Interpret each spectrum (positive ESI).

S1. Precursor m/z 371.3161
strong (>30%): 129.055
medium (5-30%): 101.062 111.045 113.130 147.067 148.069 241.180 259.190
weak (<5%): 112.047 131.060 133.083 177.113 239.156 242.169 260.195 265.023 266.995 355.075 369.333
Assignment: The ion is C22H43O4+. This scan alone may not settle the call. Confidence 0.94. Elutes at 8.3 min.

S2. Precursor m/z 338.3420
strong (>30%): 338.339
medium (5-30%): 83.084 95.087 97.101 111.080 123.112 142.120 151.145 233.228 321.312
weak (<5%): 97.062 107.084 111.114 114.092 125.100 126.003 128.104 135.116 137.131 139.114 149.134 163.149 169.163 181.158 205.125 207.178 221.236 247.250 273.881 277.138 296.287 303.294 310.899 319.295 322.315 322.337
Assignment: The ion is C22H44NO+. This scan alone may not settle the call. Elutes at 8.3 min.

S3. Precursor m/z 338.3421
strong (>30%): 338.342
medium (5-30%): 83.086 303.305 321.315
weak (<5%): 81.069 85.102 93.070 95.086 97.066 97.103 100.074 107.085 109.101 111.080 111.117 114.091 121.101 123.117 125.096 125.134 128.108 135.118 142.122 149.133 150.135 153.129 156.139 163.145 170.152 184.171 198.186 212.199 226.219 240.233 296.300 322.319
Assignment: Mass differences fit NH3 to 321.315, H2O + NH3 to 303.305. Tentatively the lipid FA 22:1 amide (C22H43NO, [M+H]+). Confidence 0.50. Elutes at 8.4 min.

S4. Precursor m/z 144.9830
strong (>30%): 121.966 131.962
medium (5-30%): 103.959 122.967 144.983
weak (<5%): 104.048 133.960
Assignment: Ion formula probably C5H2N2NaS+. This scan alone may not settle the call. Some main peaks are unassigned, so the spectrum may be mixed. Elutes at 8.3 min.

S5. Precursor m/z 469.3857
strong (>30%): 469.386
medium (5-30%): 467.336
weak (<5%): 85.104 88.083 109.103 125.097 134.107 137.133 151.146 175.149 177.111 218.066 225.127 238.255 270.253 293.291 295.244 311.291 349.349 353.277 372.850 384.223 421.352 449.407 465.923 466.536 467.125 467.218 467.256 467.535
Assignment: Ion formula probably C26H54NaO5+. Another ion of the same compound would help confirm this. Elutes at 8.5 min.

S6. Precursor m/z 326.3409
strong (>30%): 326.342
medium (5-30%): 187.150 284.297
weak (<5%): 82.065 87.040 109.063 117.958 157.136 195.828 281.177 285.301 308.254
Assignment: The ion is C21H44NO+. This scan alone may not settle the call. Elutes at 8.4 min.

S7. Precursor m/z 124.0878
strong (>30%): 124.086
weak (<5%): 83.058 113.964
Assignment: Ion formula probably C6H10N3+. This scan alone may not settle the call. Elutes at 8.4 min.

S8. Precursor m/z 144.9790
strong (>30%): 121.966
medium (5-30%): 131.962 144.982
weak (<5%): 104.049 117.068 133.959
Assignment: Reads as inorganic or metal-containing ion. Confidence 0.80. Elutes at 8.4 min.

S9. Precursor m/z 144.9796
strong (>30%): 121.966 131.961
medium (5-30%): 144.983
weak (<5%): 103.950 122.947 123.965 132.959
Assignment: Reads as inorganic or metal-containing ion. Confidence 0.80. Elutes at 8.4 min.

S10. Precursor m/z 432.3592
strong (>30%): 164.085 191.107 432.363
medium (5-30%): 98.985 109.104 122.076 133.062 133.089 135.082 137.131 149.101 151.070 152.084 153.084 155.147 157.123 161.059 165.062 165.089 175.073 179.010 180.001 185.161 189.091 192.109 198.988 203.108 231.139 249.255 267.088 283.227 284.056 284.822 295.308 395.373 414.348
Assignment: Mass differences fit H2O to 414.348. Small ions: 157.123 C9H17O2+. Formula: undetermined. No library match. Elutes at 8.4 min.

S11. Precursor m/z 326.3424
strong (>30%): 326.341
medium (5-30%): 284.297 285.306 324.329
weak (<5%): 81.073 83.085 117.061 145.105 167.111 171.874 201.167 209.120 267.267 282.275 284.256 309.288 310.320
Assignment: Mass differences fit C3H9N to 267.267. Ion formula probably C21H44NO+. Elutes at 8.4 min.

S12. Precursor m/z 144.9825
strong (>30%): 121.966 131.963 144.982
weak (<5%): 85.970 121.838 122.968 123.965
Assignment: Reads as inorganic or metal-containing ion. Confidence 0.80. Elutes at 8.5 min.

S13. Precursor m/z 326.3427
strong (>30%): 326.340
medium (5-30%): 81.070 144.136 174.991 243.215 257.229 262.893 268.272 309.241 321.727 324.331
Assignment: Ion formula probably C21H44NO+. This scan alone may not settle the call. Elutes at 8.3 min.

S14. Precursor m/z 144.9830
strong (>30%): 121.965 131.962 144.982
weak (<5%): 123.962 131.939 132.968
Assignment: Ion formula probably C5H2N2NaS+. This scan alone may not settle the call. Some main peaks are unassigned, so the spectrum may be mixed. Elutes at 8.4 min.

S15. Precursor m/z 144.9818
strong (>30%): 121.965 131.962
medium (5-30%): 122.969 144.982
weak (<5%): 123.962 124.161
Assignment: Reads as inorganic or metal-containing ion. Confidence 0.80. Elutes at 8.5 min.

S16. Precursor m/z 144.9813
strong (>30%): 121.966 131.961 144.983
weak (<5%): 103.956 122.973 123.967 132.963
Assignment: Reads as inorganic or metal-containing ion. Confidence 0.80. Elutes at 8.5 min.

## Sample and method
Species: Homo sapiens
Instrument: maXis
Preparation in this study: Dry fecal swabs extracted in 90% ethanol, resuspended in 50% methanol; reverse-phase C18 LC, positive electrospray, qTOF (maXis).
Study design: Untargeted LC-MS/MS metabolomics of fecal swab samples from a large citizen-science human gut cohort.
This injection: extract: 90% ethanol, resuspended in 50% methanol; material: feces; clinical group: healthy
Project: AmericanGut3K dataset
MassIVE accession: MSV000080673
